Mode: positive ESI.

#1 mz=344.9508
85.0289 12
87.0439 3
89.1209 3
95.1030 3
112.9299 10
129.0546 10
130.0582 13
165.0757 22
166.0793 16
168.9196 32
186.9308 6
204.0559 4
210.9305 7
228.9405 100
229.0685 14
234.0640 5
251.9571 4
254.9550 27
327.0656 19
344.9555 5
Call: Losses from the precursor: C6H8O6 to 168.9196. Fragments with one fitting formula: 129.0546 C6H9O3+, 85.0289 C4H5O2+. Elutes at 0.8 min.

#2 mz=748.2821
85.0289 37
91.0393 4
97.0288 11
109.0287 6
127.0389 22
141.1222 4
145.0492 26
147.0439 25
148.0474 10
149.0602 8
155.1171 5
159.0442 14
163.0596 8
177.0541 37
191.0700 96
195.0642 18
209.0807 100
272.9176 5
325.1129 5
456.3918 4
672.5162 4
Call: Fragments with one fitting formula: 127.0389 C6H7O3+, 109.0287 C6H5O2+, 97.0288 C5H5O2+, 85.0289 C4H5O2+. Elutes at 2.8 min.

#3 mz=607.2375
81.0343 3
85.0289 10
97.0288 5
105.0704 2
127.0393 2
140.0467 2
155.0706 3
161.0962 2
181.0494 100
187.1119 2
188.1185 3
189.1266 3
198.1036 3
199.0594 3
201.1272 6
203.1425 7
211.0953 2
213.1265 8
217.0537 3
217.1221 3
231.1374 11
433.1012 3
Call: Likely formula C30H38O13 ([M+H]+, ion C30H39O13+). Elutes at 3.2 min.
Peak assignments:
m/z 85.0289 C4H5O2+
m/z 97.0288 C5H5O2+
m/z 181.0494 C9H9O4+
m/z 201.1272 C14H17O+
m/z 203.1425 C14H19O+
m/z 231.1374 C15H19O2+

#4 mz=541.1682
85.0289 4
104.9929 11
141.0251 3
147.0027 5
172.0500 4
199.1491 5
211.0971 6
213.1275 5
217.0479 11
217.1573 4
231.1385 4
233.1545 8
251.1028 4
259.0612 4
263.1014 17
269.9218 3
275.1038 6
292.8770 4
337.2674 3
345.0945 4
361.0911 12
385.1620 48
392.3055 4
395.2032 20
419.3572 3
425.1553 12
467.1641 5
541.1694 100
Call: Tentative composition C26H30NaO11+. Elutes at 3.5 min.
Peak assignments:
m/z 85.0289 C4H5O2+
m/z 199.1491 C15H19+
m/z 211.0971 C11H15O4+
m/z 213.1275 C15H17O+
m/z 217.0479 C10H10NaO4+
m/z 217.1573 C13H22NaO+
m/z 231.1385 C15H19O2+
m/z 233.1545 C15H21O2+
m/z 259.0612 C14H11O5+
m/z 275.1038 C17H16NaO2+
m/z 345.0945 C16H18NaO7+
m/z 385.1620 C20H26NaO6+
m/z 541.1694 C26H30NaO11+ precursor

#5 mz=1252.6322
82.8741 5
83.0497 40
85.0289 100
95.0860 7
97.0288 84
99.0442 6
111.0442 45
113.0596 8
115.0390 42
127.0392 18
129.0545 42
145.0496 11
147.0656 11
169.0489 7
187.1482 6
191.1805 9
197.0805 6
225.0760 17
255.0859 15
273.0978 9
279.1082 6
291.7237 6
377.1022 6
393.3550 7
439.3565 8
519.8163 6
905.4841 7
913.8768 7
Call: Likely formula C59H94O27 ([M+NH4]+, ion C59H98NO27+). Likely class: Prenol lipids. Elutes at 3.8 min.
Peak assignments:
m/z 83.0497 C5H7O+
m/z 85.0289 C4H5O2+
m/z 95.0860 C7H11+
m/z 97.0288 C5H5O2+
m/z 99.0442 C5H7O2+
m/z 111.0442 C6H7O2+
m/z 113.0596 C6H9O2+
m/z 115.0390 C5H7O3+
m/z 127.0392 C6H7O3+
m/z 129.0545 C6H9O3+
m/z 145.0496 C6H9O4+
m/z 147.0656 C6H11O4+
m/z 169.0489 C8H9O4+
m/z 187.1482 C14H19+
m/z 191.1805 C14H23+
m/z 197.0805 C10H13O4+
m/z 225.0760 C11H13O5+
m/z 255.0859 C12H15O6+
m/z 273.0978 C12H17O7+
m/z 279.1082 C11H19O8+
m/z 377.1022 C22H17O6+
m/z 439.3565 C30H47O2+

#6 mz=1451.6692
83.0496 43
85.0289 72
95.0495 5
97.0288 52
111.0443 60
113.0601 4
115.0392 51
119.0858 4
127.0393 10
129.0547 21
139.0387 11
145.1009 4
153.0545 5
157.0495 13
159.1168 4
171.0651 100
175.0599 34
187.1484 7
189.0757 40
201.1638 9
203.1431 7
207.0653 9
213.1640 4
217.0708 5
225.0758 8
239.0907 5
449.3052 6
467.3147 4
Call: Fragments with one fitting formula: 157.0495 C7H9O4+, 139.0387 C7H7O3+, 129.0547 C6H9O3+, 127.0393 C6H7O3+, 115.0392 C5H7O3+, 111.0443 C6H7O2+, 97.0288 C5H5O2+, 95.0495 C6H7O+, 85.0289 C4H5O2+, 83.0496 C5H7O+. Elutes at 4.0 min.

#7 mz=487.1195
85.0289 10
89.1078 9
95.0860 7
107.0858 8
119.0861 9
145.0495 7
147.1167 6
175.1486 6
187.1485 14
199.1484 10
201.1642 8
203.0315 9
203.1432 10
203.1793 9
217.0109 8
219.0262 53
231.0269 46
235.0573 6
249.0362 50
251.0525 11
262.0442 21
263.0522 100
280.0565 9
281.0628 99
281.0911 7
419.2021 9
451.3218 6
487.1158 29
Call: Fragments with one fitting formula: 147.1167 C11H15+, 145.0495 C6H9O4+, 119.0861 C9H11+, 107.0858 C8H11+, 95.0860 C7H11+, 89.1078 C4H13N2+, 85.0289 C4H5O2+. Formula candidates: C20H27N2O8S2+ 0.39. Elutes at 4.1 min.

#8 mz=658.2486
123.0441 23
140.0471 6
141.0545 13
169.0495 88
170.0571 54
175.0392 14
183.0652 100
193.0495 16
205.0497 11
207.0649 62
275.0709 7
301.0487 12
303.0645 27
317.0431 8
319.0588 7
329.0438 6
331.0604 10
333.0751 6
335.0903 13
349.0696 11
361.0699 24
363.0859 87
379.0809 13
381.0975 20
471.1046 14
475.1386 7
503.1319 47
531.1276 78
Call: Fragments with one fitting formula: 141.0545 C7H9O3+, 123.0441 C7H7O2+. Elutes at 4.5 min.

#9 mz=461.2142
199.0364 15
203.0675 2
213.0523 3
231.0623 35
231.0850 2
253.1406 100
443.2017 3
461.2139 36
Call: Tentative composition C23H34NaO8+. Elutes at 4.8 min.
Peak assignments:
m/z 199.0364 C10H8NaO3+
m/z 231.0623 C11H12NaO4+
m/z 253.1406 C12H22NaO4+
m/z 461.2139 C23H34NaO8+ precursor

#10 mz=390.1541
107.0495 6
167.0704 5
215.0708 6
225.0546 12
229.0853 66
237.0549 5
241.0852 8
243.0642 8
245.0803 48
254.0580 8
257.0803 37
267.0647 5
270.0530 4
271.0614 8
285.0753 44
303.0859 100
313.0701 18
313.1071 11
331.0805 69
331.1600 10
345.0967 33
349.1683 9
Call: Likely formula C20H20O7 ([M+NH4]+, ion C20H24NO7+). Elutes at 4.9 min.
Peak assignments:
m/z 107.0495 C7H7O+
m/z 167.0704 C9H11O3+
m/z 215.0708 C13H11O3+
m/z 225.0546 C14H9O3+
m/z 229.0853 C14H13O3+
m/z 245.0803 C14H13O4+
m/z 257.0803 C15H13O4+
m/z 271.0614 C15H11O5+
m/z 285.0753 C16H13O5+
m/z 303.0859 C16H15O6+ loss of C4H9NO
m/z 313.1071 C18H17O5+ loss of C2H7NO2
m/z 345.0967 C18H17O7+ loss of C2H7N

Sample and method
Sample origin: Stachytarpheta cayennensis
MS platform: Q Exactive
Preparation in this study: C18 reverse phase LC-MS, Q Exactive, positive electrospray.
Latitude and longitude as deposited: 21.62 N, 158.01 W
Method: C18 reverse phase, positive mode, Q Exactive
Extract: methanol-water (4:1)
Material: plant
Project: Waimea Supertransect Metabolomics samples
